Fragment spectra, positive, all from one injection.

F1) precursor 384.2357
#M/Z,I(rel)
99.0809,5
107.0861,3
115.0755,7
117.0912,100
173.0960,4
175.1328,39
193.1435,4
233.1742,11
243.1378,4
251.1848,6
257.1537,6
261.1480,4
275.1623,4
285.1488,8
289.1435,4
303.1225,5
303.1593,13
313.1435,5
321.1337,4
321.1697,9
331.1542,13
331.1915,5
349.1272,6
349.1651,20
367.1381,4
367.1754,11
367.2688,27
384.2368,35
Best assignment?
C18H35NNaO6+; most likely C18H35NO6 as [M+Na]+. No structure assigned. Another ion of the same compound would help confirm this. Estimated probability 0.71. Retention time: 370 s.

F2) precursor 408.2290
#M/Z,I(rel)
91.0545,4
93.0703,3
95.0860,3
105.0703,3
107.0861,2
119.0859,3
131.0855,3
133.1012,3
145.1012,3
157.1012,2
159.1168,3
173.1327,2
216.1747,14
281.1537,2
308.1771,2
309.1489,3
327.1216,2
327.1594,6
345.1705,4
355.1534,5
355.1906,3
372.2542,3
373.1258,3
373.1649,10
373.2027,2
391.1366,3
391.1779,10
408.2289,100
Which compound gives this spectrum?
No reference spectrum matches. No confident formula. Losses from the precursor: HCl to 372.2542. Low-mass fragments fit 159.1168 C12H15+, 145.1012 C11H13+, 119.0859 C9H11+, 105.0703 C8H9+, 91.0545 C7H7+. Retention time: 375 s.

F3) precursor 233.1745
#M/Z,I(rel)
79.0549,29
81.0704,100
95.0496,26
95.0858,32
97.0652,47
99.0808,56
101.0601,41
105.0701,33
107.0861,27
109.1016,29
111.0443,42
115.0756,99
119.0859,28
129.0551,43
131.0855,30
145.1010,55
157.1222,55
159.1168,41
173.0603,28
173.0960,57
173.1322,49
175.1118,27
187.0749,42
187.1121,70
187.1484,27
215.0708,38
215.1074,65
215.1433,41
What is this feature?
The ion is C12H25O4+. This scan alone may not settle the call. Estimated probability 0.97. Retention time: 377 s.

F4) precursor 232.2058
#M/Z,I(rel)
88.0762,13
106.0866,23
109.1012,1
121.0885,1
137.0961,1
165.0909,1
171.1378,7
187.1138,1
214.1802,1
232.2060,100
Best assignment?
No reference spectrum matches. No confident formula. Retention time: 387 s.

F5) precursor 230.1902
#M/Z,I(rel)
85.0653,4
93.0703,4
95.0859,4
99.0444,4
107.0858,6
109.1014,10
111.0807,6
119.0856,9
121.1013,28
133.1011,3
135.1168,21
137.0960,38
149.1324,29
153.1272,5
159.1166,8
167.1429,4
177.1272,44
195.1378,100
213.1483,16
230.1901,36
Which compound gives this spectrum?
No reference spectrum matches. No confident formula. Low-mass fragments fit 149.1324 C11H17+, 135.1168 C10H15+, 121.1013 C9H13+, 119.0856 C9H11+, 109.1014 C8H13+. Retention time: 402 s.

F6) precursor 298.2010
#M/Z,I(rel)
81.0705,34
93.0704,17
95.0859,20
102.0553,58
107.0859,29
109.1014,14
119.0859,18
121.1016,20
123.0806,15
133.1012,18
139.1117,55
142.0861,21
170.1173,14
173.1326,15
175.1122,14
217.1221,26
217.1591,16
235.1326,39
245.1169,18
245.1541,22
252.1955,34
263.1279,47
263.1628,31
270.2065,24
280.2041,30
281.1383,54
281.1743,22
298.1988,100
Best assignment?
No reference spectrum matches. No confident formula. Losses from the precursor: NH3 to 281.1743, CO to 270.2065, CH2O2 to 252.1955. Low-mass fragments fit 142.0861 C7H12NO2+, 139.1117 C9H15O+, 107.0859 C8H11+, 102.0553 C4H8NO2+, 95.0859 C7H11+. Retention time: 411 s.

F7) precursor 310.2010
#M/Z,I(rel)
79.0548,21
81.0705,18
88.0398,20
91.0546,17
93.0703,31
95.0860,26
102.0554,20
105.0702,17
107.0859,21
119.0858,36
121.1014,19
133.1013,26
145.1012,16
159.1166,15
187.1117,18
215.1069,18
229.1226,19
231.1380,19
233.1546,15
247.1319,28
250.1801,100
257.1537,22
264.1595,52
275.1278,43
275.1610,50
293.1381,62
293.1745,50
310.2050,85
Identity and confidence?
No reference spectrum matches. No confident formula. Losses from the precursor: NH3 to 293.1745, C2H6O to 264.1595, C2H4O2 to 250.1801. Low-mass fragments fit 133.1013 C10H13+, 119.0858 C9H11+, 107.0859 C8H11+, 95.0860 C7H11+, 93.0703 C7H9+. Retention time: 417 s.

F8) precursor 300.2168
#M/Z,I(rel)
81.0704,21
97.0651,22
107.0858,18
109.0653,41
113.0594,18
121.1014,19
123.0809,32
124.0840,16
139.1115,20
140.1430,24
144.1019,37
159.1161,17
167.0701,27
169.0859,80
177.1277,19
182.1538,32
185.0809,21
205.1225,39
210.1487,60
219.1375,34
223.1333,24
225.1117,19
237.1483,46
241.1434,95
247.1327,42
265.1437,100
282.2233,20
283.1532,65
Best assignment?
Tentative composition C16H30NO4+. Estimated probability 0.65. Retention time: 418 s.

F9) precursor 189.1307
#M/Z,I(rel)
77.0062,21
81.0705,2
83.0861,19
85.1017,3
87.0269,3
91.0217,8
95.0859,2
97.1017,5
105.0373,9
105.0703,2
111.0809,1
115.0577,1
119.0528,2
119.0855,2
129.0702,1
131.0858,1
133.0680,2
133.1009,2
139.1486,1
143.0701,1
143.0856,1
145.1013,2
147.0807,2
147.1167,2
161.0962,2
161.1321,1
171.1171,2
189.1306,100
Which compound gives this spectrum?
Fragment formulas: 83.0861 C6H11+, 77.0062 C2H5OS+. C10H21OS+; most likely C10H20OS as [M+H]+. No structure assigned. Estimated probability 0.85. Retention time: 419 s.
Candidates for C10H20OS [M+H]+, with the chance of each: CCCCCCCCCC=S=O (in silico) 14% | none of these 86%

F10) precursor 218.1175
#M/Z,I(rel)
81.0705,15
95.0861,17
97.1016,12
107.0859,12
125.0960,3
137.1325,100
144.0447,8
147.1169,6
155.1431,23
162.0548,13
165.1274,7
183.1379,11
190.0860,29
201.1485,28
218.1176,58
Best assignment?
Main product ions: 190.0860 C11H12NO2+, 95.0861 C7H11+. Tentative composition C13H16NO2+. Retention time: 421 s.

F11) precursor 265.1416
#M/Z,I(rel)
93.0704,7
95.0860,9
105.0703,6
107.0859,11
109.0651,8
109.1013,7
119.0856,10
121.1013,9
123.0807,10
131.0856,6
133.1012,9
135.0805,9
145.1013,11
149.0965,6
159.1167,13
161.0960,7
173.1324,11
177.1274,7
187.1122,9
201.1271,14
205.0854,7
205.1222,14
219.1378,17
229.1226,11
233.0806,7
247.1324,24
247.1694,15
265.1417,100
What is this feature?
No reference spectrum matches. No confident formula. Losses from the precursor: H2O to 247.1324, CH2O2 to 219.1378, CH2O2 + H2O to 201.1271. Low-mass fragments fit 173.1324 C13H17+, 159.1167 C12H15+, 123.0807 C8H11O+, 119.0856 C9H11+, 107.0859 C8H11+. Retention time: 427 s.

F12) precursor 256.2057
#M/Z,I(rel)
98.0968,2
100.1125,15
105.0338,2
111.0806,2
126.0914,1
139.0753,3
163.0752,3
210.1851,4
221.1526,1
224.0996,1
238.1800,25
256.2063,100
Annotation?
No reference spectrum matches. No confident formula. Low-mass fragments fit 100.1125 C6H14N+, 98.0968 C6H12N+. Retention time: 438 s.

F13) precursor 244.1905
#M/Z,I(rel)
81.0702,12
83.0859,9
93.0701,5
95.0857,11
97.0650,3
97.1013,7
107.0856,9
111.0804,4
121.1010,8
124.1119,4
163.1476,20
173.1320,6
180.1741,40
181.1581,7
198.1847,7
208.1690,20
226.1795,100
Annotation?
Main product ions: 208.1690 C13H22NO+, 180.1741 C12H22N+, 163.1476 C12H19+, 95.0857 C7H11+, 83.0859 C6H11+, 81.0702 C6H9+. C13H26NO3+; most likely C13H25NO3 as [M+H]+. No structure assigned. Class: Fatty Acyls. Estimated probability 0.99. Retention time: 442 s.
Candidates for C13H25NO3 [M+H]+, with the chance of each: 13-amino-13-oxotridecanoic acid, NC(=O)CCCCCCCCCCCC(=O)O (in silico) 21% | none of these 79%

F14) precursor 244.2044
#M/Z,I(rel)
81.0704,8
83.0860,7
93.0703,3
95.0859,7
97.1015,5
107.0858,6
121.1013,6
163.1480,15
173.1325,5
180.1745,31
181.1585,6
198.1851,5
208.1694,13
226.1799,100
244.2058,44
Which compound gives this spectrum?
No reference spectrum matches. No confident formula. Low-mass fragments fit 163.1480 C12H19+, 107.0858 C8H11+, 95.0859 C7H11+, 83.0860 C6H11+, 81.0704 C6H9+. Retention time: 444 s.

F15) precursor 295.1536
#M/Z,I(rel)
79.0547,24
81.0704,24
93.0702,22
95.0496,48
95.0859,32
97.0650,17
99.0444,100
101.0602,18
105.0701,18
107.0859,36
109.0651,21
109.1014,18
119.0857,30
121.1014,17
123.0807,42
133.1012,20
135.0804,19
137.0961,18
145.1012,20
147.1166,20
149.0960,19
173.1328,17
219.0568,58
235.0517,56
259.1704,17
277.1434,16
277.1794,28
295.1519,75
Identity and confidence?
Fragment formulas: 123.0807 C8H11O+, 107.0859 C8H11+, 99.0444 C5H7O2+, 95.0496 C6H7O+. C16H23O5+; most likely C16H22O5 as [M+H]+. No structure assigned. Estimated probability 0.83. Retention time: 447 s.

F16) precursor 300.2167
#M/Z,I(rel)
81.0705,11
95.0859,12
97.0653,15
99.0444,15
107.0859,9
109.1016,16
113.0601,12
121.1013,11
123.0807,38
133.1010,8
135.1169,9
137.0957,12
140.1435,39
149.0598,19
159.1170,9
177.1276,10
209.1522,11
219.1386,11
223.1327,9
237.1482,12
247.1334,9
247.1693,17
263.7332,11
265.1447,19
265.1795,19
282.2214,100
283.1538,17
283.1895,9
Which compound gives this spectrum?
Fragments: 265.1795 C16H25O3+, 247.1693 C16H23O2+, 149.0598 C9H9O2+, 123.0807 C8H11O+. The ion is C16H30NO4+. Estimated probability 0.96. Retention time: 455 s.

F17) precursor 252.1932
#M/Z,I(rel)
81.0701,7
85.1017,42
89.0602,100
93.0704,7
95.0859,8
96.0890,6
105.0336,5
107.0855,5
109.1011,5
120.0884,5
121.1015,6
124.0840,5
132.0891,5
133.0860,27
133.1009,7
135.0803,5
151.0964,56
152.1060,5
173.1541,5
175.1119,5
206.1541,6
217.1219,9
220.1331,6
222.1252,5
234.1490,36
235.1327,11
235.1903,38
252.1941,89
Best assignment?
C13H27NNaO2+; most likely C13H27NO2 as [M+Na]+. No structure assigned. Class: Fatty Acyls. Another ion of the same compound would help confirm this. Estimated probability 0.76. Retention time: 456 s.

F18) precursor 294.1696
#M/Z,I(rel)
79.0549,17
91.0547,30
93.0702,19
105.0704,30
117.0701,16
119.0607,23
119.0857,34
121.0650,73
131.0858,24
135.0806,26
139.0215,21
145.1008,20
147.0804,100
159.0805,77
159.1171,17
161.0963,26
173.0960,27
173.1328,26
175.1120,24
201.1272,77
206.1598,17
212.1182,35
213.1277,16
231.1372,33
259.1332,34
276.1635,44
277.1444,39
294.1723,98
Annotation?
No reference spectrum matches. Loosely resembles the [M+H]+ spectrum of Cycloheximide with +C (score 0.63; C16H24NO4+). Formula candidates: C16H24NO4+ 0.90. If C16H24NO4+: fragment formulas: 201.1272 C14H17O+, 159.0805 C11H11O+, 147.0804 C10H11O+, 121.0650 C8H9O+. Losses from the precursor: NH3 to 277.1444, H2O + NH3 to 259.1332. Retention time: 458 s.

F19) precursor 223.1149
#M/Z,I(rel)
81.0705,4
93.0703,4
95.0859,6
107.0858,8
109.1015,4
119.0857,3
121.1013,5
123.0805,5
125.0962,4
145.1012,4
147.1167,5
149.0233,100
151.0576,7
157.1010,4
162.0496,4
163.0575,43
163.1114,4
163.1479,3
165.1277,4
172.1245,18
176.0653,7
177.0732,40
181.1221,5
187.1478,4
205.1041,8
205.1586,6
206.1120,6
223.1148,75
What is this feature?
C13H19OS+; most likely C13H18OS as [M+H]+. No structure assigned. This scan alone may not settle the call. Estimated probability 0.86. Retention time: 475 s.

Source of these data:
Source given for the study: environmental samples
Instrument: Q Exactive
Study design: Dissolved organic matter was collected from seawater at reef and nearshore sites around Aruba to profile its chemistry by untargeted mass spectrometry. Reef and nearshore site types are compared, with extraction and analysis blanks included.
Sample metadata: material: seawater dissolved organic matter; depth (m): 10; extract: solid phase extraction (PPL), methanol elution; setting: reef; method: C18 reverse phase, Q Exactive
Data set: DOM samples from Aruba 2019
Tags: dissolved organic matter
